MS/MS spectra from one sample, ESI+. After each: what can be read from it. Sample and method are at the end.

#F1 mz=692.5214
85.1026|101;91.0548|142 = C7H7+;110.1059|135;135.1170|180 = C10H15+;138.1357|120;219.2128|155;237.2263|126;239.2394|173;245.2285|124 = C18H29+;254.2471|122 = C16H32NO+;283.2825|108;284.2838|101;301.1404|115 = C11H26O7P+;305.1343|99;313.2117|104 = C14H34O5P+;313.2729|101 = C19H37O3+;313.3243|104;314.2715|160 = C18H36NO3+;375.8650|97;446.3408|108 = C24H49NO4P+;447.2988|117;549.4892|853 = C35H65O4+;550.4871|548;551.5052|1000 = C35H67O4+;551.5643|128;552.5091|166;553.5066|297;597.5107|110
What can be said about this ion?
Best ion formula, uncertain: C37H75NO8P+. Class: Glycerophospholipids. Observed at 552 s.

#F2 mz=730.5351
82.0768|62;86.0994|54;97.1200|55;109.1083|62;111.9975|64;121.1000|62 = C9H13+;123.1332|68;164.0105|65 = C4H7NO4P+;175.1346|99;184.0738|1000;185.0735|70;185.0952|56;242.2786|67;275.1252|69 = C9H24O7P+;322.3209|74;367.2707|58;469.5482|62;589.5182|317 = C38H69O4+;590.5179|153;591.5358|480 = C38H71O4+;591.6472|62;592.3809|62;592.5404|108;727.4744|218;727.9739|147;728.4719|126;728.6276|94;728.9801|62
What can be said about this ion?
Best ion formula, uncertain: C40H77NO8P+. Class: Glycerophospholipids. Observed at 601 s.

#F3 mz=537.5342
79.0544|62 = C6H7+;87.0464|90;98.0921|49;118.9713|67;184.8923|77;192.1135|49;211.9853|66;242.7384|64;254.0379|65;255.3163|60;256.2669|54;264.2684|186 = C18H34N+;264.2970|69;265.2695|167;274.2158|64;281.2917|111;282.2805|1000 = C18H36NO+;283.2850|150;293.1770|49;299.3058|173 = C18H39N2O+;310.3195|55;311.2971|122 = C20H39O2+;318.7913|55;415.7964|48;426.7936|97;426.8274|49;461.2032|59;489.8044|54
Annotation?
Likely formula C34H68N2O2 ([M+H]+, ion C34H69N2O2+). A better scan would help confirm this. Observed at 614 s.
Candidates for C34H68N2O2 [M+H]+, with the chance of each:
- N-[2-(hexadecanoylamino)ethyl]hexadecanamide, CCCCCCCCCCCCCCCC(=O)NCCNC(=O)CCCCCCCCCCCCCCC: 0.24
- not listed: 0.76

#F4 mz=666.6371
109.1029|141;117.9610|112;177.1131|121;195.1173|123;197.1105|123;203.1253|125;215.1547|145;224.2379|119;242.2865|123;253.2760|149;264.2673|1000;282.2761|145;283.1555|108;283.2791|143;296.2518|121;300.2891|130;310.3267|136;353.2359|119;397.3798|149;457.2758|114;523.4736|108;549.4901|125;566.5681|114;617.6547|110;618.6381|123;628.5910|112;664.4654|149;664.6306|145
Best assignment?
Probably Cer 42:1;O3, C42H83NO4, as [M+H]+. Observed at 620 s.

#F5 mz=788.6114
87.0426|81;115.0749|43 = C6H11O2+;117.0903|46 = C6H13O2+;118.0969|46;137.1072|42;155.0085|42;183.8827|47;184.0735|1000;185.0767|102;185.1221|45;196.8732|44;203.1288|51 = C10H19O4+;249.1695|44 = C12H25O5+;375.2484|45;407.3036|59;603.5326|65 = C39H71O4+;605.5377|89;617.5116|103;617.5999|49 = C38H82O3P+;618.5159|97;648.5927|49 = C41H78NO4+;773.2985|49;785.5187|99;785.6670|49;786.0099|108;786.2708|74;786.5049|89;788.6082|72 = C44H87NO8P+ (precursor)
Annotation?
Tentatively the lipid PC 36:1 (C44H86NO8P, [M+H]+). Observed at 626 s.

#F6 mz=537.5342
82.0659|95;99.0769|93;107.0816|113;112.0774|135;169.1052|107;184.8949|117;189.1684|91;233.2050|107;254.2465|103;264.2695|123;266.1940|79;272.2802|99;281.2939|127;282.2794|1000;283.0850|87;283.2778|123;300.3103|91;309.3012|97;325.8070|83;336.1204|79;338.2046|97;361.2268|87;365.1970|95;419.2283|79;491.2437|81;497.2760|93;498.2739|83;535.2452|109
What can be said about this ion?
Low-mass fragments fit 82.0659 C5H8N+. Formula candidates: C34H69N2O2+, score 0.22. Observed at 586 s.

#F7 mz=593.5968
125.0642|124;135.1176|105 = C10H15+;175.1320|96;198.8643|122;205.1959|112 = C15H25+;255.1133|103;260.1609|98;275.2143|91;281.3089|105;285.1292|110;296.7106|93;309.3271|208 = C20H41N2+;310.2218|148;310.3112|1000 = C20H40NO+;311.3148|91;312.3190|146;324.1841|134;336.3250|124 = C22H42NO+;358.3730|134;361.3445|179;439.0429|105;486.3442|103;489.3210|134;551.5753|120 = C37H75O2+ (loss of CH2N2);578.5737|96;590.5552|117;590.6373|110;591.5266|98
Best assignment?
Best ion formula, uncertain: C38H77N2O2+. Observed at 599 s.
Candidates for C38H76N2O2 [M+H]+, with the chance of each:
- CCCCCCCCCCCCCCCCCC(=O)NCCNC(=O)CCCCCCCCCCCCCCCCC: 0.38
- CC(C)CCCCCCCCCCCCCCC(=O)NCCNC(=O)CCCCCCCCCCCCCCC(C)C: 0.07
- not listed: 0.55

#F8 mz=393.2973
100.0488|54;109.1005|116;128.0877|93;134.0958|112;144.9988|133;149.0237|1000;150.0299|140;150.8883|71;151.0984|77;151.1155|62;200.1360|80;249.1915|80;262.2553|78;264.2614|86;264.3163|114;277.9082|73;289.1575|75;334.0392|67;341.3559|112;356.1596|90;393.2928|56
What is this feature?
Best ion formula, uncertain: C22H42NaO4+. A better scan would help confirm this. Observed at 587 s.

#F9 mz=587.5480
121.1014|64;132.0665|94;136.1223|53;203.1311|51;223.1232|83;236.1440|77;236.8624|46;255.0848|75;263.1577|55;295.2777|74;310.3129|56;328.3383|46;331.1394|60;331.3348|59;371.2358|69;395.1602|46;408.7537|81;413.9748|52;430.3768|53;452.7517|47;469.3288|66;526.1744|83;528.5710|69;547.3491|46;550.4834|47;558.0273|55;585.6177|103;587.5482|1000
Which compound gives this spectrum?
Best ion formula, uncertain: C36H72N2NaO2+. This ion alone may not settle the call. Observed at 643 s.

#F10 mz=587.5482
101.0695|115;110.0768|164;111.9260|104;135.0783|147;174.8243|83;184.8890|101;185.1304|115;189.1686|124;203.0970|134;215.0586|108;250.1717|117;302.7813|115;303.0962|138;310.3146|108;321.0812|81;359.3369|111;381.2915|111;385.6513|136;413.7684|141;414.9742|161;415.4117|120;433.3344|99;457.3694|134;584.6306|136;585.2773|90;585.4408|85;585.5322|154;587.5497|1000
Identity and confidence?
Ion formula C36H72N2NaO2+; adduct and structure open. This ion alone may not settle the call. Observed at 613 s.

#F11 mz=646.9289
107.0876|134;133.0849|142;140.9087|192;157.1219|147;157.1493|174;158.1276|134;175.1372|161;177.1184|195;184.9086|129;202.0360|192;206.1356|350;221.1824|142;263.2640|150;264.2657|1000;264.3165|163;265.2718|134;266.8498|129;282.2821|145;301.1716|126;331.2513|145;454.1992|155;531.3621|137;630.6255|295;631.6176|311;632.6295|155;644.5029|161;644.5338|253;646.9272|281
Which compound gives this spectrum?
Low-mass fragments fit 158.1276 C7H16N3O+. Observed at 602 s.

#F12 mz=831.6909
113.1109|53;125.0003|95 = C2H6O4P+;127.0055|55;166.0840|54;169.0276|51;184.0726|1000;185.0806|99 = C9H13O4+;255.1510|51;257.9145|55;264.2672|58 = C18H34N+;266.9988|54;299.1977|52;305.1722|48;311.2900|66;324.9319|51;351.3662|51;369.4295|69;383.1758|47;493.2679|55;527.1679|63;537.4778|50;650.6240|55 = C45H80NO+;664.9498|55;689.6390|79;691.6658|66;696.6642|52;827.4982|46;831.6877|112
What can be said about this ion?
Best ion formula, uncertain: C47H96N2O7P+. A better scan would help confirm this. Observed at 565 s.

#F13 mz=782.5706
86.0939|56;95.0875|73;120.9700|104;124.9996|65 = C2H6O4P+;146.9819|139;149.0068|52;149.0432|52 = C5H9O5+;164.0105|49 = C4H7NO4P+;184.0737|1000;185.0761|112;203.1252|50;204.1634|52;233.1748|47 = C12H25O4+;261.1716|49 = C13H25O5+;291.2164|47 = C15H31O5+;340.9630|54;356.0620|59;405.7646|55;422.8914|67;598.5517|57;601.5162|49;605.6246|48 = C41H81O2+;644.5895|90;723.5065|90;724.4844|77;779.5035|60;780.6125|51;782.5695|65 = C44H81NO8P+ (precursor)
Annotation?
Probably PC 36:4, C44H80NO8P, as [M+H]+. Observed at 587 s.

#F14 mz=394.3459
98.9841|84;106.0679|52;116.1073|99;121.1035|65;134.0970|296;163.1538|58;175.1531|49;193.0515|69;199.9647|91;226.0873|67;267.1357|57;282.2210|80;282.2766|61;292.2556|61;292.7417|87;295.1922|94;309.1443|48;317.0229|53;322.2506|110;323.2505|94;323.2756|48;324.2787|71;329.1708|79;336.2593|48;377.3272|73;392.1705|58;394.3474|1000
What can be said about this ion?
Ion formula C28H44N+; adduct and structure open. A better scan would help confirm this. Observed at 632 s.

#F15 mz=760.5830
69.0265|61;81.8947|70;86.1010|72;101.0712|79;146.9825|130;159.9622|67;183.8257|91;184.0731|1000;185.0799|101 = C9H13O4+;185.9882|58;196.1093|61 = C7H19NO3P+;201.1182|68;264.2802|68;384.2733|61 = C21H38NO5+;479.3452|56;496.3358|66 = C24H51NO7P+;577.5251|67;589.3365|61;618.5134|65;631.5431|58 = C37H76O5P+;643.5192|133;645.5225|56 = C37H74O6P+;646.6488|71;659.0058|56;662.6083|64 = C42H80NO4+ (loss of H3PO4);697.4739|62;699.5834|58;759.0078|61
Annotation?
Probably PC 34:1, C42H82NO8P, as [M+H]+. Observed at 646 s.

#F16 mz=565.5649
90.0466|45;117.0903|45 = C6H13O2+;126.8668|47;159.8394|50;184.1821|59;207.1853|45 = C13H23N2+;240.9639|50;255.2274|65;275.8608|59;281.2920|109;282.2787|1000 = C18H36NO+;283.2812|192;284.2737|135;284.3001|46;285.2733|47;298.3150|54;299.3072|202 = C18H39N2O+;300.3011|56;309.3272|294 = C20H41N2+;310.3120|876 = C20H40NO+;311.3125|176;311.3640|53;312.3147|56;327.3369|246 = C20H43N2O+;328.3391|61;339.0900|54;563.3856|66;563.5536|64
Identity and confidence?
[M+H]+ of C36H72N2O2; probably N-[2-(hexadecanoylamino)ethyl]octadecanamide, CCCCCCCCCCCCCCCCCC(=O)NCCNC(=O)CCCCCCCCCCCCCCC or a near isomer. Observed at 648 s.
Candidates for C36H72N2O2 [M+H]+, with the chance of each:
- N-[2-(hexadecanoylamino)ethyl]octadecanamide, CCCCCCCCCCCCCCCCCC(=O)NCCNC(=O)CCCCCCCCCCCCCCC: 0.70
- not listed: 0.30

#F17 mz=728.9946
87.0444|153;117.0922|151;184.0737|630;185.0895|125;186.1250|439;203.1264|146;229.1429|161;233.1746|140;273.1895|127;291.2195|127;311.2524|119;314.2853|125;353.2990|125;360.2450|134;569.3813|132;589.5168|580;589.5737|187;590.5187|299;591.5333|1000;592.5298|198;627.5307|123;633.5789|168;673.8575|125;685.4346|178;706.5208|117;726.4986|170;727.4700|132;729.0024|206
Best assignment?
Low-mass fragments fit 117.0922 C6H13O2+, 87.0444 C4H7O2+. Observed at 565 s.

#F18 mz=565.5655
73.0370|19;82.9471|25;95.0894|19;109.1019|21;176.8143|19;192.7836|23;254.9861|19;281.2949|170 = C18H37N2+;282.1761|18;282.2792|1000 = C18H36NO+;283.2820|164;285.2868|26;293.2961|19;299.3054|139 = C18H39N2O+;300.3113|46;308.8051|19;309.3282|112 = C20H41N2+;310.3104|764 = C20H40NO+;311.3132|326;312.3180|35;327.3362|184 = C20H43N2O+;328.3389|90;330.8462|19;339.1742|32;477.3160|19;521.3879|22;562.3237|32;565.5647|43 = C36H73N2O2+ (precursor)
What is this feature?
[M+H]+ of C36H72N2O2; probably N-[2-(hexadecanoylamino)ethyl]octadecanamide, CCCCCCCCCCCCCCCCCC(=O)NCCNC(=O)CCCCCCCCCCCCCCC or a near isomer. Observed at 617 s.
Candidates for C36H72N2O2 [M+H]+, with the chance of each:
- N-[2-(hexadecanoylamino)ethyl]octadecanamide, CCCCCCCCCCCCCCCCCC(=O)NCCNC(=O)CCCCCCCCCCCCCCC: 0.72
- not listed: 0.28

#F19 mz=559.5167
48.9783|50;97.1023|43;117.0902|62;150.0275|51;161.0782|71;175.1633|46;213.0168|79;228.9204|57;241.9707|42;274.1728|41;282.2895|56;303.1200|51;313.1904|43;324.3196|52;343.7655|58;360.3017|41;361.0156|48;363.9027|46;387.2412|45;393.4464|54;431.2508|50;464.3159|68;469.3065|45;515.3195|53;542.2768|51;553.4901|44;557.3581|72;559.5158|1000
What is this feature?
Ion formula C34H68N2NaO2+; adduct and structure open. This ion alone may not settle the call. Observed at 627 s.

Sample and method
MS platform: maXis
Study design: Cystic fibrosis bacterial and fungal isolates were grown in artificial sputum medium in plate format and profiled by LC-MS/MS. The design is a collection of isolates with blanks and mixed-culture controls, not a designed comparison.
Run details: run type: blank
Dataset: CF Strains ASM Media
